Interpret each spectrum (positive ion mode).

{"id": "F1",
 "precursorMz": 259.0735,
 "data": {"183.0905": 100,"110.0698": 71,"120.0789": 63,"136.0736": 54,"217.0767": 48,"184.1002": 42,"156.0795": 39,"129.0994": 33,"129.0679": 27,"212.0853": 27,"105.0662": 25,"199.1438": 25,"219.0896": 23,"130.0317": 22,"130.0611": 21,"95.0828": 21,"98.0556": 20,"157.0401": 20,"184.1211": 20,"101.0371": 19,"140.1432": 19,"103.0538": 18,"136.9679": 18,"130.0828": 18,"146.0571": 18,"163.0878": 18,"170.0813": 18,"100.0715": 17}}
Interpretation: Mass differences fit C5H7NO3 to 130.0317. Small ions: 103.0538 C8H7+. Formula: undetermined. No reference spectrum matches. RT 4.1 min.

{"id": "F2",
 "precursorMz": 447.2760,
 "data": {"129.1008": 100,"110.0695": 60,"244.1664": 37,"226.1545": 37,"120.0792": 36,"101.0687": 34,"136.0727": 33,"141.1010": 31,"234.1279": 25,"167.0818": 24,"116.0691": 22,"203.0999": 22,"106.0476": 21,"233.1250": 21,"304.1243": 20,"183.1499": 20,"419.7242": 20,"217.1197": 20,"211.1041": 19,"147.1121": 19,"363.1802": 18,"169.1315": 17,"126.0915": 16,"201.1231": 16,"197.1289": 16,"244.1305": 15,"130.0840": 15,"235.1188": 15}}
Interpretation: Small ions: 116.0691 C5H10NO2+, 106.0476 C3H8NO3+, 101.0687 C4H9N2O+. Formula: undetermined. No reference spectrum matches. RT 4.0 min.

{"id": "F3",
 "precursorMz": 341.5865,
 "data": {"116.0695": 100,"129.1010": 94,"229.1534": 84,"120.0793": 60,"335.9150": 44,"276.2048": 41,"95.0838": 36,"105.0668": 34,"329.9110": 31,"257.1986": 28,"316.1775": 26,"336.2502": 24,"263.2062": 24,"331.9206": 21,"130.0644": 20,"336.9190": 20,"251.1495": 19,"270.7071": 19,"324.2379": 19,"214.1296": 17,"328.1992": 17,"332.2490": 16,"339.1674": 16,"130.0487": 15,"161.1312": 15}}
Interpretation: Small ions: 130.0644 C9H8N+, 116.0695 C5H10NO2+. Possible markers: 130.0644 (indole methylene). Formula: undetermined. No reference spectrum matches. RT 5.7 min.

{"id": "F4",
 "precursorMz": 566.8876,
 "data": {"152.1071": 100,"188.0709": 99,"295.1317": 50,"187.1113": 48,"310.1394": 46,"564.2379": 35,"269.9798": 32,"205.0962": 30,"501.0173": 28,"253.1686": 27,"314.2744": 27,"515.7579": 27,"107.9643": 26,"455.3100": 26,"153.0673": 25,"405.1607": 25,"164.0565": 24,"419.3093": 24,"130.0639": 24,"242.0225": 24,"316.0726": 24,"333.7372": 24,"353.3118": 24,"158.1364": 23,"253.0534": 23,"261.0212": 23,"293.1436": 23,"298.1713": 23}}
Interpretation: Small ions: 152.1071 C9H14NO+. Formula: undetermined. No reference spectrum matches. RT 1.6 min.

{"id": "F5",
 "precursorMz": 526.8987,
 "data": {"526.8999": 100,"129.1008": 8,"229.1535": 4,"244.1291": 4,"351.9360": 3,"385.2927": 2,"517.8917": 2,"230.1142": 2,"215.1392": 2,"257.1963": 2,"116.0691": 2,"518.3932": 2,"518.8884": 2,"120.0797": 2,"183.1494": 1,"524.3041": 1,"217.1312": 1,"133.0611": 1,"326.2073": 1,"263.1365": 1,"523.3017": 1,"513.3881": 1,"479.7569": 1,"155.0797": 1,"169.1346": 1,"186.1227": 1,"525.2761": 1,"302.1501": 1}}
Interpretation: Small ions: 116.0691 C5H10NO2+. Formula: undetermined. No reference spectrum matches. RT 5.4 min.

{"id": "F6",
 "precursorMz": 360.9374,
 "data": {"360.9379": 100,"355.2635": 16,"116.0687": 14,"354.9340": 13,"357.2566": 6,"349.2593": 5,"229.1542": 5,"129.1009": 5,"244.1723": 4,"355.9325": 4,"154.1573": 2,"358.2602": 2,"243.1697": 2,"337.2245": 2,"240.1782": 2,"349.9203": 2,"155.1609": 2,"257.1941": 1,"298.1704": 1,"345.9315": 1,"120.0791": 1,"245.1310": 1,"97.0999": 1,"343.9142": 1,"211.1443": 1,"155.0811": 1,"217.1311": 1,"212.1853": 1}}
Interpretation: Small ions: 154.1573 C10H20N+, 116.0687 C5H10NO2+, 97.0999 C7H13+. Formula: undetermined. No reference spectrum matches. RT 5.5 min.

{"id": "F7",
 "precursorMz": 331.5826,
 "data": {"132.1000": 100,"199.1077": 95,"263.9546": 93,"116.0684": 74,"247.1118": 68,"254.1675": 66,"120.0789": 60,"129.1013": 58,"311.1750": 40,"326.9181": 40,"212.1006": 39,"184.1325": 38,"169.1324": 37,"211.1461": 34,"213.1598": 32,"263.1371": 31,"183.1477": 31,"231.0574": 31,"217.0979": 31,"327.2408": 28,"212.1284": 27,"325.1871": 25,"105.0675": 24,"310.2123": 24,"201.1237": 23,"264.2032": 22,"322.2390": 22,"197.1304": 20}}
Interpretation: Small ions: 116.0684 C5H10NO2+. Formula: undetermined. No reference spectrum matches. RT 5.4 min.

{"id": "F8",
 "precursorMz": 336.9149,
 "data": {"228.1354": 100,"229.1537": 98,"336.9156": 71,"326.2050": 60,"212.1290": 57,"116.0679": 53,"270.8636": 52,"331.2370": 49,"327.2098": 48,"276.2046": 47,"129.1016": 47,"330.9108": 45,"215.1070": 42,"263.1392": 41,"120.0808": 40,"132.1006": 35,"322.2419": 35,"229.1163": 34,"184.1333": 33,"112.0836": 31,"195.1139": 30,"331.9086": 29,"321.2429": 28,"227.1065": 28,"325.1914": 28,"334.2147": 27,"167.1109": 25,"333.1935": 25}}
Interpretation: Small ions: 116.0679 C5H10NO2+. Formula: undetermined. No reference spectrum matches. RT 5.7 min.

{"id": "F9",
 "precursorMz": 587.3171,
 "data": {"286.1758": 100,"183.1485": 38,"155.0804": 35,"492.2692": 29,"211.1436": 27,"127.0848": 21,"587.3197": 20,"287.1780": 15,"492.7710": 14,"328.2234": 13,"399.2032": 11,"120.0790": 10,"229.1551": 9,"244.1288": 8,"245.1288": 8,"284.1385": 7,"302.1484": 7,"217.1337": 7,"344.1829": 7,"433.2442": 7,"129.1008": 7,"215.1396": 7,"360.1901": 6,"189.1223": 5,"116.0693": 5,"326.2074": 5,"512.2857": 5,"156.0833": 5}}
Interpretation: Ion C29H43N6O7+, likely [M+H]+ of C29H42N6O7; structure open. This scan alone may not settle the call. Confidence 0.89. RT 5.2 min.
Structure candidates for C29H42N6O7 [M+H]+, most likely first: CC(C)CC(NC(=O)C1CCCN1C(=O)C(Cc1ccccc1)NC(=O)C1CCCN1C(=O)CN)C(=O)NCC(=O)O (in silico) 0.10; CCC(C)C(NC(=O)C1CCCN1C(=O)C(Cc1ccccc1)NC(=O)C1CCCN1C(=O)CN)C(=O)NCC(=O)O (in silico) 0.05; none of these 0.85

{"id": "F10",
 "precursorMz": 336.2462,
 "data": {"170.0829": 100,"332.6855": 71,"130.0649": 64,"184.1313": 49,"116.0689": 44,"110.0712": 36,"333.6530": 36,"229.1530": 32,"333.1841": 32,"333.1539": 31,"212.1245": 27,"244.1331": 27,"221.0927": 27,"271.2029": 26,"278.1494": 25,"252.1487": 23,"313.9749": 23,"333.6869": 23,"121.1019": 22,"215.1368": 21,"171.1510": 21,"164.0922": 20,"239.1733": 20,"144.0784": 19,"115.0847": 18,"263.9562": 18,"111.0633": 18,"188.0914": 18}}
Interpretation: Small ions: 116.0689 C5H10NO2+, 115.0847 C5H11N2O+. Formula: undetermined. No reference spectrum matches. RT 5.5 min.

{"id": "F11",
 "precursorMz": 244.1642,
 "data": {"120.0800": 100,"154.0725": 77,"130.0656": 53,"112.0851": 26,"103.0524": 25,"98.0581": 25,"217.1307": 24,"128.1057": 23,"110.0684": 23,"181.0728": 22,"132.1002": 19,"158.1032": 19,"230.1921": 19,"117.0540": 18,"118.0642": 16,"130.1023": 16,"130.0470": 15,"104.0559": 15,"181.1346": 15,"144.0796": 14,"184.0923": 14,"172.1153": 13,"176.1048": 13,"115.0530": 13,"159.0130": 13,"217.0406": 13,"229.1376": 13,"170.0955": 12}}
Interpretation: Small ions: 120.0800 C8H10N+. Possible markers: 120.0800 (phenylalanine immonium). Tentative formulas, best first: C11H22N3O3+ 0.23. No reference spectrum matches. RT 4.1 min.

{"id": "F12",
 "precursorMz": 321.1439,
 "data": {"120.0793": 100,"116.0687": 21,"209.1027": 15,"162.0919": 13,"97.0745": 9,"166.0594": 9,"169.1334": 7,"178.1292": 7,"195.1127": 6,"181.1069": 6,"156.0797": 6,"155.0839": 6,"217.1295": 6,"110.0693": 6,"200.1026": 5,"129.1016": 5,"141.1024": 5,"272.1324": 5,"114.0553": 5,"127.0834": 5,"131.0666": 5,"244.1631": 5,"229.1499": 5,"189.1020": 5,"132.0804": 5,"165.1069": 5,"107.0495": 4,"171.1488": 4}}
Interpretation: Small ions: 156.0797 C11H10N+, 141.1024 C7H13N2O+, 116.0687 C5H10NO2+, 114.0553 C5H8NO2+. Formula: undetermined. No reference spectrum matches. RT 4.9 min.

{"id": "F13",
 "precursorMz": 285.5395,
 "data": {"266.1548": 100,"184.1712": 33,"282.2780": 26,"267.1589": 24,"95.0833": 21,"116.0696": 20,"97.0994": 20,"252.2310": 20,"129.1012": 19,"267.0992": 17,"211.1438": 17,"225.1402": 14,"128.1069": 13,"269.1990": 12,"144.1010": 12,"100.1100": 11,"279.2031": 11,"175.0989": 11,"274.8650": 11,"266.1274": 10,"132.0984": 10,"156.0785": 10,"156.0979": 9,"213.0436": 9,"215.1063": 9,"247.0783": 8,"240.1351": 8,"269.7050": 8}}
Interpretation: Formula: undetermined. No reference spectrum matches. RT 5.5 min.

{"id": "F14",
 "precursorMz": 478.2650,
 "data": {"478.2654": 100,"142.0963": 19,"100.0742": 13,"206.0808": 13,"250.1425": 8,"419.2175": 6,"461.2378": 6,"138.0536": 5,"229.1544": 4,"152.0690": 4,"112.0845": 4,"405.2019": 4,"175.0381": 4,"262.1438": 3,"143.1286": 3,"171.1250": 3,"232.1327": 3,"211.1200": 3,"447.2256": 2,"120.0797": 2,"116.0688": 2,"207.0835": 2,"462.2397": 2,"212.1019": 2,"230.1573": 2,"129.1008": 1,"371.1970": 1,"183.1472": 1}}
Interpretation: Mass differences fit NH3 to 461.2378. Small ions: 116.0688 C5H10NO2+. Tentative formulas, best first: C28H36N3O4+ 0.26. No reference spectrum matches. RT 5.6 min.

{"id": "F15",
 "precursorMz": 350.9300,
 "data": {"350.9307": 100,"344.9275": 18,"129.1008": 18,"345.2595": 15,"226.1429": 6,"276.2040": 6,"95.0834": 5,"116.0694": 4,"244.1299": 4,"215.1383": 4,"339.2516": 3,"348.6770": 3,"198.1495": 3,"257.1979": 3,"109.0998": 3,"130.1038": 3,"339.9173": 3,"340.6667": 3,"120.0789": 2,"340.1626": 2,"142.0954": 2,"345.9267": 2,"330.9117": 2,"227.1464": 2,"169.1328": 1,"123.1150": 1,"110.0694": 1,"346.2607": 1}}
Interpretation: Small ions: 116.0694 C5H10NO2+. Formula: undetermined. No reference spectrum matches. RT 4.9 min.

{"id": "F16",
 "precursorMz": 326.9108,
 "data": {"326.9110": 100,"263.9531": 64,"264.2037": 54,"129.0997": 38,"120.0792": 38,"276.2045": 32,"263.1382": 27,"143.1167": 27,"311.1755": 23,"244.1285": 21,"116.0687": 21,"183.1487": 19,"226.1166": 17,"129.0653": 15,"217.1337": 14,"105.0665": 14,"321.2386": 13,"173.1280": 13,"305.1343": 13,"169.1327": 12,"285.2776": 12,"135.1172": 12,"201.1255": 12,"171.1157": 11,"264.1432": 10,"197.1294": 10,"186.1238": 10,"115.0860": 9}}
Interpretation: Small ions: 116.0687 C5H10NO2+, 115.0860 C5H11N2O+. Formula: undetermined. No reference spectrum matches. RT 5.3 min.

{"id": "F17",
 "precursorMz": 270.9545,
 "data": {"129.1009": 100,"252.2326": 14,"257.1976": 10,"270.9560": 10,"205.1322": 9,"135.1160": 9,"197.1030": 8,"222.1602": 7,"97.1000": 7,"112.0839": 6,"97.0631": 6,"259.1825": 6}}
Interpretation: Formula: undetermined. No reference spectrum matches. RT 5.5 min.

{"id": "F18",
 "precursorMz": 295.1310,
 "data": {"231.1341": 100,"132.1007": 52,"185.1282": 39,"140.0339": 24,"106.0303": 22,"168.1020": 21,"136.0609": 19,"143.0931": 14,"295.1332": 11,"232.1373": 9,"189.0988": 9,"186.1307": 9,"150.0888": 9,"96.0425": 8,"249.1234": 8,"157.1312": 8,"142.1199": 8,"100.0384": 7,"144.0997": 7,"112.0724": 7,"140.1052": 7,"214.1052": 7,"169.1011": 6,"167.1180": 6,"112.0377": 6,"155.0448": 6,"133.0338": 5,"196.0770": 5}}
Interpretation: Small ions: 167.1180 C9H15N2O+. Tentative formulas, best first: C11H23N2O5S+ 0.46. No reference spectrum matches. RT 1.6 min.

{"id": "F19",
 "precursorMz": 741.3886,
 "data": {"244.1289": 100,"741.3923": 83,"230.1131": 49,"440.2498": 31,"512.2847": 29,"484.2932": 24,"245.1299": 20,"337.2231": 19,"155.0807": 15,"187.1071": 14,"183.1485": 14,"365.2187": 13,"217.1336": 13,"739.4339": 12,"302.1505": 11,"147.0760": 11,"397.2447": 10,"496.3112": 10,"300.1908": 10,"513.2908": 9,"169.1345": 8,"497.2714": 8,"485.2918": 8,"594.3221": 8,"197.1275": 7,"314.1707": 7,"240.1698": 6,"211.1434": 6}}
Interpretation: Main product ions: 217.1336 C13H17N2O+, 187.1071 C8H15N2O3+, 183.1485 C10H19N2O+, 155.0807 C7H11N2O2+. [M+H]+ of C36H52N8O9; a weak lead is CCC(C)C(NC(=O)C1CCCN1C(=O)CNC(=O)C1CCCN1C(=O)C(N)Cc1ccccc1)C(=O)N1CCCC1C(=O)NC(CC(N)=O)C(=O)O or something close to it. Confidence 0.51. RT 4.8 min.
Structure candidates for C36H52N8O9 [M+H]+, most likely first: CCC(C)C(NC(=O)C1CCCN1C(=O)CNC(=O)C1CCCN1C(=O)C(N)Cc1ccccc1)C(=O)N1CCCC1C(=O)NC(CC(N)=O)C(=O)O 0.15; none of these 0.85

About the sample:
Species: Xenorhabdus
Instrument: impact
Study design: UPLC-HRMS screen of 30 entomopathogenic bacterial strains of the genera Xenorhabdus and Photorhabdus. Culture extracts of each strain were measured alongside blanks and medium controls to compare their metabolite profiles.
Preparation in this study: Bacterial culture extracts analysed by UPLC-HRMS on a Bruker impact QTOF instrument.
Study: Xenorhabdus Photorhabdus GoetheUni
Tags: Xenorhabdus, Photorhabus
